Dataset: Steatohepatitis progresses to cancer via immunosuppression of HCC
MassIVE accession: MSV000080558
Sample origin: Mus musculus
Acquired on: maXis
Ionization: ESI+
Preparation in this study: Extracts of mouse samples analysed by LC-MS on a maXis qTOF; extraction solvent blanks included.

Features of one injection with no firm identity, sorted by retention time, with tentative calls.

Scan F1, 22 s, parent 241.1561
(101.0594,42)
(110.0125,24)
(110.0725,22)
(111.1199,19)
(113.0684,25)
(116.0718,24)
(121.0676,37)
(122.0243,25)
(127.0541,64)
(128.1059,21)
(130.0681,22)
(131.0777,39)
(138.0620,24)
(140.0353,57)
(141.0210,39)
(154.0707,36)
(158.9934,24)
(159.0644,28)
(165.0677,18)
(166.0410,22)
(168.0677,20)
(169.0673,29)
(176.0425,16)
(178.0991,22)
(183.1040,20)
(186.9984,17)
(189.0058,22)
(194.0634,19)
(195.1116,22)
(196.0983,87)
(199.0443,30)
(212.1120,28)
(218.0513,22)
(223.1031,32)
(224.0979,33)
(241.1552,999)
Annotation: Best ion formula, uncertain: C12H21N2O3+. The call may need more than this one scan.

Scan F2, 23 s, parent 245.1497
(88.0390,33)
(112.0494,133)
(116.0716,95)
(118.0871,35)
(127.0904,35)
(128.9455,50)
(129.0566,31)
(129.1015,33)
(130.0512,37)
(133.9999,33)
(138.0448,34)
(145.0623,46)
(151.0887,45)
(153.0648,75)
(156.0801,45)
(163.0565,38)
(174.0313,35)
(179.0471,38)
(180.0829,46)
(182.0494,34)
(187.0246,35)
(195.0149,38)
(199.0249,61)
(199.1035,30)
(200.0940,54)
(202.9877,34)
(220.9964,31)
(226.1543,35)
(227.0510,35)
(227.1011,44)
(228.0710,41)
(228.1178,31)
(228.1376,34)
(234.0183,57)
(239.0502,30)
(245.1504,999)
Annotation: By mass alone: 118.0871 C5H12NO2+, 116.0716 C5H10NO2+, 88.0390 C3H6NO2+.

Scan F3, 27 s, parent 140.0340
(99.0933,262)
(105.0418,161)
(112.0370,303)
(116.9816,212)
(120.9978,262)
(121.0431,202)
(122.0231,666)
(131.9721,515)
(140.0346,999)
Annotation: C6H6NO3+; most likely C6H5NO3 as [M+H]+. No structure assigned.

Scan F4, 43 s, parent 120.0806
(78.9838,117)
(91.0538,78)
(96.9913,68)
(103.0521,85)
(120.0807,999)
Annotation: Best ion formula, uncertain: C8H10N+. This scan alone may not settle the call.

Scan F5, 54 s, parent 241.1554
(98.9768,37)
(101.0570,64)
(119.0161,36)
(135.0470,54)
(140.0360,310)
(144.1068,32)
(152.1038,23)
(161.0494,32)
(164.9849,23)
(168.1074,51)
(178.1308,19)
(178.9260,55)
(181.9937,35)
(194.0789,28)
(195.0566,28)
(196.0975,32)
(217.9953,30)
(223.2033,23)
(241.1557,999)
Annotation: Best ion formula, uncertain: C12H21N2O3+. This scan alone may not settle the call.

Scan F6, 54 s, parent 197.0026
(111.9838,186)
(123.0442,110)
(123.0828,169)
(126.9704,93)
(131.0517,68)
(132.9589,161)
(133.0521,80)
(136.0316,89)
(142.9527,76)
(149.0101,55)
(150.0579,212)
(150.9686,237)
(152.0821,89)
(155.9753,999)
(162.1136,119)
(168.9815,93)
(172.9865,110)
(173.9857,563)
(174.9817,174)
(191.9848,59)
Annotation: Likely inorganic or metal-containing ion. This scan alone may not settle the call.

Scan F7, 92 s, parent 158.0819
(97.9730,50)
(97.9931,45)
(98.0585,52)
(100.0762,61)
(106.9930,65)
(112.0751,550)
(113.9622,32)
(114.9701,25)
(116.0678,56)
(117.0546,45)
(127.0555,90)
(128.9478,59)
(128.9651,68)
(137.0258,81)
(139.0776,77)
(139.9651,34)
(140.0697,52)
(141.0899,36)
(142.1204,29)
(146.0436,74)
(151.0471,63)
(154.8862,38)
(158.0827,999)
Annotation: C7H12NO3+; most likely C7H11NO3 as [M+H]+. No structure assigned.

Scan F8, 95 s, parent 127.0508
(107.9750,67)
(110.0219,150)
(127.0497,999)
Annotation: Best ion formula, uncertain: C5H7N2O2+. This scan alone may not settle the call.

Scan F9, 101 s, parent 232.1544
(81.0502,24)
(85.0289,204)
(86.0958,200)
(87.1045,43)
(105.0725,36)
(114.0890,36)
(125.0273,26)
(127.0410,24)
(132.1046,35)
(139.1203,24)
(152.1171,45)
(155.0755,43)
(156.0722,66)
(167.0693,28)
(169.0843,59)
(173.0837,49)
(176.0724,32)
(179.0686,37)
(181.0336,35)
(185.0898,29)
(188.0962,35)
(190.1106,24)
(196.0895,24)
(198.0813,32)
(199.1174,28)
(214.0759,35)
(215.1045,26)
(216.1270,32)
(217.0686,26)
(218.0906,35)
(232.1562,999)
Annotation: Best ion formula, uncertain: C11H22NO4+.

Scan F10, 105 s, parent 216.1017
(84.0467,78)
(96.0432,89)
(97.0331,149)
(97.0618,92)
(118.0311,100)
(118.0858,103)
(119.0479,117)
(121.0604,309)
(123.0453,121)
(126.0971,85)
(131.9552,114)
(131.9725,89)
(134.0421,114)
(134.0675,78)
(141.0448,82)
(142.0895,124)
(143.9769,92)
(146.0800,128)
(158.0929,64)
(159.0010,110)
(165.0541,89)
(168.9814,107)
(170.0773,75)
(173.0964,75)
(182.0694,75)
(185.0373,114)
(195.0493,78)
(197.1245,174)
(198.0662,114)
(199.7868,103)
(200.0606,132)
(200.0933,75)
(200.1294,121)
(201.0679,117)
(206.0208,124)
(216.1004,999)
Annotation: Precursor loses HNCO to 173.0964. By mass alone: 141.0448 C9H5N2+, 123.0453 C7H7O2+.

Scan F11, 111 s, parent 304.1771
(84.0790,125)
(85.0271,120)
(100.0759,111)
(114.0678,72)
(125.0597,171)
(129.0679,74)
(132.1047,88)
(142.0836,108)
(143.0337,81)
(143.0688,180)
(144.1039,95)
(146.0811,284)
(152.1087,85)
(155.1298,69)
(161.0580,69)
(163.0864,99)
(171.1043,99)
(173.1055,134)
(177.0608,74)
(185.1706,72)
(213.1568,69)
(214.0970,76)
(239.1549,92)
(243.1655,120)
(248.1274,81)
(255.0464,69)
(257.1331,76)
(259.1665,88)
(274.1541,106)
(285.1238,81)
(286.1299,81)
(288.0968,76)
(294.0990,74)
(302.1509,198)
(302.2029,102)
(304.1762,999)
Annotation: Ion formula C15H22N5O2+; adduct and structure open. This scan alone may not settle the call.

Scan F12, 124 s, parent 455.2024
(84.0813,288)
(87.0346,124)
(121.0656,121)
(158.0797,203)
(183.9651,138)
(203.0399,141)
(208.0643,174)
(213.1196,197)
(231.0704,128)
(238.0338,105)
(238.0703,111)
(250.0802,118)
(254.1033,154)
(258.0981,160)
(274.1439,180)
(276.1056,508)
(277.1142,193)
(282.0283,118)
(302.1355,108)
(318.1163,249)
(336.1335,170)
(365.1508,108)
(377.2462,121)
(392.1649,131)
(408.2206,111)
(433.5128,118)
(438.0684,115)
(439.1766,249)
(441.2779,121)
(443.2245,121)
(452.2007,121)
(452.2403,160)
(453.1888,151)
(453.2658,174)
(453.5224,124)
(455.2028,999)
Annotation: By mass alone: 121.0656 C8H9O+, 84.0813 C5H10N+. Often a marker: 84.0813 (lysine or pipecolate immonium); isomers are possible.

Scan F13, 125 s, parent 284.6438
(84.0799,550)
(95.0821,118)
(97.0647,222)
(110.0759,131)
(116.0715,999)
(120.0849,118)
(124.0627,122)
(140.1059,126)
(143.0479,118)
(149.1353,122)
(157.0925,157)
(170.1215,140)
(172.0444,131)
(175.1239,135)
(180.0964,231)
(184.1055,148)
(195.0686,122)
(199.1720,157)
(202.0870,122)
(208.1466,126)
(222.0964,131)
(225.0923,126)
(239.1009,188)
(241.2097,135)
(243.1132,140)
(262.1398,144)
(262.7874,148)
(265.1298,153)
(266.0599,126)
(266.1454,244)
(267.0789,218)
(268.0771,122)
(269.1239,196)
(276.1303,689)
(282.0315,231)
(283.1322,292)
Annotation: By mass alone: 84.0799 C5H10N+. Often a marker: 84.0799 (lysine or pipecolate immonium); isomers are possible.

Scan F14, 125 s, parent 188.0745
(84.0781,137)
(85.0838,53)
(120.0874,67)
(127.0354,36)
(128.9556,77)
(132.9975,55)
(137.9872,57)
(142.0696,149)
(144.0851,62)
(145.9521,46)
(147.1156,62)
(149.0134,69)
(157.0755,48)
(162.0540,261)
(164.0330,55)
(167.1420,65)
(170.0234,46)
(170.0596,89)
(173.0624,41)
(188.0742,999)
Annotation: Best ion formula, uncertain: C8H14NO2S+. This scan alone may not settle the call.

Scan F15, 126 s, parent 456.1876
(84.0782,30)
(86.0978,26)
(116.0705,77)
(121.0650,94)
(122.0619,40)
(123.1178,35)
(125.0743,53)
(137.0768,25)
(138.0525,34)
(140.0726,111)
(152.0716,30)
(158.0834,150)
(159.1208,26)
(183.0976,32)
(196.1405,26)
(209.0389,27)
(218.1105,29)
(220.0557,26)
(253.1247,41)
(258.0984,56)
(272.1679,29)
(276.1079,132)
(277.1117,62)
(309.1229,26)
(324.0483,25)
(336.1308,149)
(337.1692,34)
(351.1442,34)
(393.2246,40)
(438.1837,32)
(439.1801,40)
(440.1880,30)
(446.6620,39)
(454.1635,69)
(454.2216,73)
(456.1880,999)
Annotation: By mass alone: 152.0716 C8H10NO2+, 123.1178 C9H15+, 116.0705 C5H10NO2+.

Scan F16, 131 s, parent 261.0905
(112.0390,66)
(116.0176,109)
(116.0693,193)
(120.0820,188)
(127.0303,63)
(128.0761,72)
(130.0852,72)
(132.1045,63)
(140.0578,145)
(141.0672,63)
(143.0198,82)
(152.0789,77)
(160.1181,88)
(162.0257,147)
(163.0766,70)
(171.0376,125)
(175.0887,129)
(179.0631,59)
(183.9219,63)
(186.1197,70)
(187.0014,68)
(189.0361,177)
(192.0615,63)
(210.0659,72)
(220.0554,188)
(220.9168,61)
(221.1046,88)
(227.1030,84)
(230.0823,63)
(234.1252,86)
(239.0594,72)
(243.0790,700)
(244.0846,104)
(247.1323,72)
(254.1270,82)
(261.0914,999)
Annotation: Ranked ion formulas (unconfirmed): C10H17N2O4S+ (score 0.14, explains 40%). Precursor loses H2O to 243.0790, H2S to 227.1030. By mass alone: 120.0820 C8H10N+, 112.0390 C5H6NO2+. Often a marker: 120.0820 (phenylalanine immonium); isomers are possible.
